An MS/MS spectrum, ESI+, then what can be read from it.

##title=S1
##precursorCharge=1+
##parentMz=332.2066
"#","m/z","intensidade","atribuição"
"1","57.070","8","C4H9+"
"2","69.070","3",""
"3","70.065","8","C4H8N+"
"4","72.081","10","C4H10N+"
"5","84.044","30","C4H6NO+"
"6","84.081","10","C5H10N+"
"7","86.096","100","C5H12N+"
"8","102.055","25","C4H8NO2+"
"9","113.060","8","C6H9O2+"
"10","130.050","6","C5H8NO3+"
"11","132.102","8","C6H14NO2+"
"12","143.032","2",""
"13","155.081","8",""
"14","173.092","18",""
"15","176.032","3",""
"16","199.180","19",""
"17","201.087","20",""
"18","203.139","7",""
"19","211.057","3",""
"20","226.069","3",""
"21","227.176","11",""
"22","243.133","5",""
"23","252.085","3",""
"24","272.075","9",""
"25","296.074","7",""
"26","314.084","75",""
"27","314.277","3",""
Interpretation: Ion C16H30NO6+, likely [M+H]+ of C16H29NO6; structure open. This scan alone may not settle the call. Estimated probability 0.76. RT = 132 s.
Ranked candidates for C16H29NO6 [M+H]+: 3-hydroxyundecanoyl glutamic acid, CCCCCCCCC(O)CC(=O)NC(CCC(=O)O)C(=O)O (in silico): 0.12 | not listed: 0.88

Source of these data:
Species: Mus musculus
Mass spectrometer: Q Exactive
Preparation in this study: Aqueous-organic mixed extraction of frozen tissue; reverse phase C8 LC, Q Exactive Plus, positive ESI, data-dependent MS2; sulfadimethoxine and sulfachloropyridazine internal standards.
Material: large intestine tissue
Method: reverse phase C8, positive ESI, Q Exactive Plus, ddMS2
Time: 89 days post infection
Treatment: Trypanosoma cruzi infection
Health: Chagas disease
Setting: 5 cm from anus
Title: Mice GIMap Large-Intestine Positive
